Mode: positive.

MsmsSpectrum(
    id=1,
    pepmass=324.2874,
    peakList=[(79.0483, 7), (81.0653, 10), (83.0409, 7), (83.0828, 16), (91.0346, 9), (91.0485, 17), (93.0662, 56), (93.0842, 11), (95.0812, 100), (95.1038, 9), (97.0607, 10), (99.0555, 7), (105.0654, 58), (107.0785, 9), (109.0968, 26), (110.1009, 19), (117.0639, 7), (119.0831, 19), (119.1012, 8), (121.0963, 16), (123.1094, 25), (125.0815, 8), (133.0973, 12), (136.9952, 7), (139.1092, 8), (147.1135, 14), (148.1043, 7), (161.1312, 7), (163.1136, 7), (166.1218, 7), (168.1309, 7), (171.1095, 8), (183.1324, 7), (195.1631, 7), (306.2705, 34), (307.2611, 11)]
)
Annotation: Peaks explained: 307.2611 C20H35O2+, 166.1218 C10H16NO+, 161.1312 C12H17+. Tentative composition C20H38NO2+. Much of the strong signal is not assigned to this ion. tR 7.5 min.

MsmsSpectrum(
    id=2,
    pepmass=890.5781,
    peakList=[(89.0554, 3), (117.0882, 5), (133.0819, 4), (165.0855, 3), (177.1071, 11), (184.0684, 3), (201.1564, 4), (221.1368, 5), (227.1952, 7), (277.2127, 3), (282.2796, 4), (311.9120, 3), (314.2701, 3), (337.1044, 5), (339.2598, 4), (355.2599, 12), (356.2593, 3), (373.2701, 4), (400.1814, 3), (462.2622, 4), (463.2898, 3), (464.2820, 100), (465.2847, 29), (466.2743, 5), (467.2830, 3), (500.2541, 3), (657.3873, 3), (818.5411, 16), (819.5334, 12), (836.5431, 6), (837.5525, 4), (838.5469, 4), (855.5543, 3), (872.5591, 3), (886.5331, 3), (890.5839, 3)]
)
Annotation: Likely formula C50H83NO10S ([M+H]+, ion C50H84NO10S+). Class: Steroids and steroid derivatives. (p = 0.74). tR 6.5 min.
Ranked candidates for C50H83NO10S [M+H]+: 21% CC(CCC(=O)NCCS(=O)(=O)O)C1CCC2C3C(O)CC4CC(OC(=O)CCC(C)C5CCC6C7C(O)CC8CC(O)CCC8(C)C7CC(O)C56C)CCC4(C)C3CCC12C; 4% CC(CCC(=O)NCCS(=O)(=O)O)C1CCC2C3CCC4CC(OC(=O)CCC(C)C5CCC6C7C(O)CC8CC(O)CCC8(C)C7CC(O)C56C)CCC4(C)C3CC(O)C12C (in silico); 75% other

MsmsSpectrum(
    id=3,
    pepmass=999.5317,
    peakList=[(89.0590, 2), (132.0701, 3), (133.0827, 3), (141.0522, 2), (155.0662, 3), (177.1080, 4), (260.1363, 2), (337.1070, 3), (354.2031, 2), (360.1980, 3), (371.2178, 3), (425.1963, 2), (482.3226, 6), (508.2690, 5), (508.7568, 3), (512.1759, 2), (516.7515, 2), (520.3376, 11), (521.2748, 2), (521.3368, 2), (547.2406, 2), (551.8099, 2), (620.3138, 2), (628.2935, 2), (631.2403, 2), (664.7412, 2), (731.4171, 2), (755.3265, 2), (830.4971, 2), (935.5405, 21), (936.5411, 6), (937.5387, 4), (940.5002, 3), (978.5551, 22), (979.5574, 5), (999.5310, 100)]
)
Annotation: Fragments: 940.5002 C51H70N7O8S+, 937.5387 C51H74N6NaO9+, 260.1363 C12H19N3NaO2+. Likely formula C51H76N8O9S ([M+Na]+, ion C51H76N8NaO9S+). (p = 0.74). tR 6.4 min.
Ranked candidates for C51H76N8O9S [M+Na]+: 22% CCC(C)C1N=C(O)C(Cc2ccccc2)N=C(O)C(CC(C)C)N=C(O)C2CCCN2C(=O)C(Cc2ccccc2)N=C(O)C(C(C)C)N=C(O)C(CC(C)C)N=C(O)C(CC[S+](C)[O-])N=C1O; 3% Cyclolinopeptide E, CCC(C)C1NC(=O)C(Cc2ccccc2)NC(=O)C(C(C)CC)NC(=O)C2CCCN2C(=O)C(Cc2ccccc2)NC(=O)C(C(C)C)NC(=O)C(C(C)CC)NC(=O)C(CC[S+](C)[O-])NC1=O; 75% other

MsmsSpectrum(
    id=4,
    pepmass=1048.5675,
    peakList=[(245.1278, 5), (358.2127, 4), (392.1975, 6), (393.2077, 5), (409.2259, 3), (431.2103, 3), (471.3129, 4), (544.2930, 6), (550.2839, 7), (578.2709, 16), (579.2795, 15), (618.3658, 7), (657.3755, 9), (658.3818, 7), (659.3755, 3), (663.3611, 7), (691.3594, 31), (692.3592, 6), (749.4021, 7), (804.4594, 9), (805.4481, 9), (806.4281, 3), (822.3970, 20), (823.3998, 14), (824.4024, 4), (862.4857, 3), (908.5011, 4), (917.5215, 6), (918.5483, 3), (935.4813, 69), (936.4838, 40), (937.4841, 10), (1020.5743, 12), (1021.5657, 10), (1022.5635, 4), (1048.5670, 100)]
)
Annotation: Fragment formulas: 1020.5743 C56H78N9O7S+, 936.4838 C55H66N7O5S+. Tentatively CCC(C)C1NC(=O)C(Cc2c[nH]c3ccccc23)NC(=O)C(Cc2ccccc2)NC(=O)C(Cc2ccccc2)NC(=O)C2CCCN2C(=O)C(CC(C)C)NC(=O)C(CC(C)C)NC(=O)C(CCSC)NC1=O or a related isomer (C57H77N9O8S, [M+H]+). Class: Carboxylic acids and derivatives. (p = 0.51). tR 7.6 min.
Ranked candidates for C57H77N9O8S [M+H]+: 18% CCC(C)C1NC(=O)C(Cc2c[nH]c3ccccc23)NC(=O)C(Cc2ccccc2)NC(=O)C(Cc2ccccc2)NC(=O)C2CCCN2C(=O)C(CC(C)C)NC(=O)C(CC(C)C)NC(=O)C(CCSC)NC1=O; 8% CCC(C)C1NC(=O)C(Cc2c[nH]c3ccccc23)NC(=O)C(Cc2ccccc2)NC(=O)C(Cc2ccccc2)NC(=O)C2CCCN2C(=O)C(C(C)CC)NC(=O)C(C(C)CC)NC(=O)C(CCSC)NC1=O (in silico); 74% other

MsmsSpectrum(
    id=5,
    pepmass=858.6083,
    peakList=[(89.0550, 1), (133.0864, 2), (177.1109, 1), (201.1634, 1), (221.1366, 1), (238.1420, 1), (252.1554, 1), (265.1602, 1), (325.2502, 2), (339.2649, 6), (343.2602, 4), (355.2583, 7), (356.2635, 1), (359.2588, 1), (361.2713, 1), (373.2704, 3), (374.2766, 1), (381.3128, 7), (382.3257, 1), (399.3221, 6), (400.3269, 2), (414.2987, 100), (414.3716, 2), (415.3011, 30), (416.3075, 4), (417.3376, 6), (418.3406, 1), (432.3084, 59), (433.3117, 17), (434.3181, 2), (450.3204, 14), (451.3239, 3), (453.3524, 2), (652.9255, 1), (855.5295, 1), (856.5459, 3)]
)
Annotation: Tentative composition C50H84NO10+. This ion alone may not settle the call. (p = 0.64). tR 5.5 min.

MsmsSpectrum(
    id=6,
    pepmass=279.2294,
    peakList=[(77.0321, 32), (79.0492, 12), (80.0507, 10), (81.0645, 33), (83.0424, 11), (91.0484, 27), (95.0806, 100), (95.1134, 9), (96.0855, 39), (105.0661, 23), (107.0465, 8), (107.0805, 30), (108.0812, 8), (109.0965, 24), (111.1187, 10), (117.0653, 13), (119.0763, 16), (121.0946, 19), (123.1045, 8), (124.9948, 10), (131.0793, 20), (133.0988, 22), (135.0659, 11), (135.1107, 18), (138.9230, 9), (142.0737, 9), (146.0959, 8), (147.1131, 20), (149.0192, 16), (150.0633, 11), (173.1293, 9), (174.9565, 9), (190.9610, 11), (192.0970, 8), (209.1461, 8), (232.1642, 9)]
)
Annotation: No confident match or formula. tR 6.7 min.

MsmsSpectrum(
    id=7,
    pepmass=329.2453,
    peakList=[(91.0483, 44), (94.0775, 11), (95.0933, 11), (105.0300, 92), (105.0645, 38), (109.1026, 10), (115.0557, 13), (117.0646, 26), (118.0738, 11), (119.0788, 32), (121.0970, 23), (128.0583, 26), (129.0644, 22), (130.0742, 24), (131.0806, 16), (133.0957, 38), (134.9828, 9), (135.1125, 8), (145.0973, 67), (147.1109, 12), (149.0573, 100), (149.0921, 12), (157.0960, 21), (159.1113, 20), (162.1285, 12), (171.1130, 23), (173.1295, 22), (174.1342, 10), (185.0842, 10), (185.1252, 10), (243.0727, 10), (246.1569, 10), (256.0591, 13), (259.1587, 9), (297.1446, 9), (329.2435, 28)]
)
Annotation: Tentative composition C20H34NaO2+. The call may need more than this one scan. tR 7.2 min.

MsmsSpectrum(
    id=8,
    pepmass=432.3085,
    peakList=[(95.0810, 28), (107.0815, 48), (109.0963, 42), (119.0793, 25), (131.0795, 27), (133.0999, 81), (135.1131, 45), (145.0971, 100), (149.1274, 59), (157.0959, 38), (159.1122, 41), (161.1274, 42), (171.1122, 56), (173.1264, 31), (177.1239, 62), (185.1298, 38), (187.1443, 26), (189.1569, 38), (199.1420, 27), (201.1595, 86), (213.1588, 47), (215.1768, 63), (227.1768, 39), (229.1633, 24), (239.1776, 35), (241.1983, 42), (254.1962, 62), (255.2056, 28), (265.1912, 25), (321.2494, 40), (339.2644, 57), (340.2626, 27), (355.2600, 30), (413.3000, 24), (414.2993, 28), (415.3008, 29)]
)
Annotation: Peaks explained: 239.1776 C18H23+, 133.0999 C10H13+. Composition C26H42NO4+; not identified further. Possibly formed in the source. tR 5.5 min.

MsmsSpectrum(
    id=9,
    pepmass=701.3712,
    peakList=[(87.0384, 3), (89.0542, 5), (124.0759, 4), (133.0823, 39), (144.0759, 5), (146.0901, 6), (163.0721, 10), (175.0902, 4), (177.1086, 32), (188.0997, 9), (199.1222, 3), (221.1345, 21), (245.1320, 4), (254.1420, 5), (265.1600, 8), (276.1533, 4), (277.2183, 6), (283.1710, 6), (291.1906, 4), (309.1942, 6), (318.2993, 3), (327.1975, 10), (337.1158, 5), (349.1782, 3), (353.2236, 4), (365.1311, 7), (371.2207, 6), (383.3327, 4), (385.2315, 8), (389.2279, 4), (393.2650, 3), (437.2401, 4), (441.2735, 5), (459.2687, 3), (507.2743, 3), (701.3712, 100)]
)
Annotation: Ranked ion formulas (unconfirmed): C38H47F2N8O3+ (96% of fragment height); C39H51FN6O3P+ (96% of fragment height); C35H48F3N8O4+ (96% of fragment height). By mass alone: 144.0759 C5H10N3O2+, 124.0759 C7H10NO+. tR 6.3 min.

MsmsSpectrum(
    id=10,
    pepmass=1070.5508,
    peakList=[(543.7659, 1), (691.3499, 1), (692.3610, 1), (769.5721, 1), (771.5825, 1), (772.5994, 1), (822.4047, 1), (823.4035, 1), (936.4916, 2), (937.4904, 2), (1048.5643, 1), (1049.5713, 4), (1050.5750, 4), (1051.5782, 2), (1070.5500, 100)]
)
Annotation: Tentative composition C57H77N9NaO8S+. This ion alone may not settle the call. tR 7.6 min.

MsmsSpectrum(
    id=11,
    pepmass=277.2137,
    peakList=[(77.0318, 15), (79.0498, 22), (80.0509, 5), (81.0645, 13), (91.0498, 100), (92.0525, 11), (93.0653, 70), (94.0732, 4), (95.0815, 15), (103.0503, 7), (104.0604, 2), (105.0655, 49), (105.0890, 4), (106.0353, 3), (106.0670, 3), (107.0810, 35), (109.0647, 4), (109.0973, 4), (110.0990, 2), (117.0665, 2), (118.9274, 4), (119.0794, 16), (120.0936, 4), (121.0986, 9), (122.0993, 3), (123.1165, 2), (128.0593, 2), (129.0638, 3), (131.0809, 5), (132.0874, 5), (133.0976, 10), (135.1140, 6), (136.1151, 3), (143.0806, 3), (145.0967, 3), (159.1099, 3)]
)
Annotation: By mass alone: 107.0810 C3H11N2O2+, 105.0655 C3H9N2O2+. tR 6.5 min.

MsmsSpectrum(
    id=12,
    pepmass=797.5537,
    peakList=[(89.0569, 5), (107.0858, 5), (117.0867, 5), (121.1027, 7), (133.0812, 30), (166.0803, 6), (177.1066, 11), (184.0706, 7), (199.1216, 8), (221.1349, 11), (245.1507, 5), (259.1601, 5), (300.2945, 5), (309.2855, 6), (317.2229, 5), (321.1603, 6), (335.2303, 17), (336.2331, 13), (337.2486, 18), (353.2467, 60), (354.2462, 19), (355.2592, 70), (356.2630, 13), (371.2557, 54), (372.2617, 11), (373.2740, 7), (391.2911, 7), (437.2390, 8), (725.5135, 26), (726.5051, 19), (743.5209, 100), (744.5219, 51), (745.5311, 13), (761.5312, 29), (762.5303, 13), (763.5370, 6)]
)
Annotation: Precursor loses 2 H2O to 761.5312, 3 H2O to 743.5209. tR 6.6 min.

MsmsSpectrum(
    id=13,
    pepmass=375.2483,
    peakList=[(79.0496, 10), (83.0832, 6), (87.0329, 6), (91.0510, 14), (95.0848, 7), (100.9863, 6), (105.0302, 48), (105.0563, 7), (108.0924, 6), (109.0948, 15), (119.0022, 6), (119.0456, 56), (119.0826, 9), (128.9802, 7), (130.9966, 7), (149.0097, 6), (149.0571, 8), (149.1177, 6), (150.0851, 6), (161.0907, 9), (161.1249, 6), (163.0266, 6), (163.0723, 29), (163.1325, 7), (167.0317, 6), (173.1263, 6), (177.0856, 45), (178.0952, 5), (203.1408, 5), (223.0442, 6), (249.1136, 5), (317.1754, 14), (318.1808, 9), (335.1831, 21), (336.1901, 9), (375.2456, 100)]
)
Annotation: By mass alone: 163.1325 C8H19O3+, 95.0848 C7H11+. tR 7.4 min.

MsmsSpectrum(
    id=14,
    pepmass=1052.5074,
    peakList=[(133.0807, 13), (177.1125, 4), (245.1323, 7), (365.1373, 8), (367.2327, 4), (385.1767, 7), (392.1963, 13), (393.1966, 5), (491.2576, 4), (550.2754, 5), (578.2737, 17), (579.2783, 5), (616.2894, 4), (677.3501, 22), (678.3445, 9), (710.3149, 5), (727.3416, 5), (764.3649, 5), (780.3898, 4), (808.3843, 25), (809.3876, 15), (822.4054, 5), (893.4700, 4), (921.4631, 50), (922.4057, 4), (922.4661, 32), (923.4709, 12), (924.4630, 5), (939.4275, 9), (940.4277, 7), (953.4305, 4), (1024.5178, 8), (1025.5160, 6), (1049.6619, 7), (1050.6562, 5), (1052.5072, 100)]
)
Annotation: Tentative composition C55H74N9O8S2+. (p = 0.53). tR 7.2 min.
Ranked candidates for C55H73N9O8S2 [M+H]+: 20% CSCCC1N=C(O)C(CC(C)C)N=C(O)C(CCSC)N=C(O)C(C(C)C)N=C(O)C(Cc2c[nH]c3ccccc23)N=C(O)C(Cc2ccccc2)N=C(O)C(Cc2ccccc2)N=C(O)C2CCCN2C1=O; 80% other

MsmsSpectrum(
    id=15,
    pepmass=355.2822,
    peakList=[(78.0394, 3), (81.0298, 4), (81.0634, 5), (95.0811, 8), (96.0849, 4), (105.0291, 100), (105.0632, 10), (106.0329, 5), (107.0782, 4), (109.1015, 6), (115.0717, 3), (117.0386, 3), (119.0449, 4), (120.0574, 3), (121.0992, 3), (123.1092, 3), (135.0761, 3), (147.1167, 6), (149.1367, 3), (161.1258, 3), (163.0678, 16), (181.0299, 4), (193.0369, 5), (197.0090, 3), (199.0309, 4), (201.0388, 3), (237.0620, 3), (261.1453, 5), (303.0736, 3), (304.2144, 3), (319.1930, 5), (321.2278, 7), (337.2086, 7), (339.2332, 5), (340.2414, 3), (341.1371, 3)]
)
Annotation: By mass alone: 147.1167 C11H15+, 109.1015 C8H13+. tR 7.2 min.

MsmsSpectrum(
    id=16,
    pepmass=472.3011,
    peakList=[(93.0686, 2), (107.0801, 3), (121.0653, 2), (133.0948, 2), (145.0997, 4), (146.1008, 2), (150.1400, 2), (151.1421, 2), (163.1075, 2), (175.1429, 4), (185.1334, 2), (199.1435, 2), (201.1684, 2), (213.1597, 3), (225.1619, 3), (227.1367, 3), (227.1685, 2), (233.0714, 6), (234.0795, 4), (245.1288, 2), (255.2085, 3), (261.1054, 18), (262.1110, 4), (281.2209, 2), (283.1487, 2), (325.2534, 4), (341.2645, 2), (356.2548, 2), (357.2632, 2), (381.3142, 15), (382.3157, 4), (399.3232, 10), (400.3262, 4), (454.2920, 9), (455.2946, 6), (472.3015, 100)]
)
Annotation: Composition C26H43NNaO5+; not identified further. This ion alone may not settle the call. tR 5.6 min.

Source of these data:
Sample origin: Homo sapiens
Acquired on: maXis
Study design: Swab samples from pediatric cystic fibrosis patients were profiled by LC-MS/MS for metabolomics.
Clinical group: pediatric cystic fibrosis
Method: maXis LC-MS/MS
Dataset: Pediatric CF samples
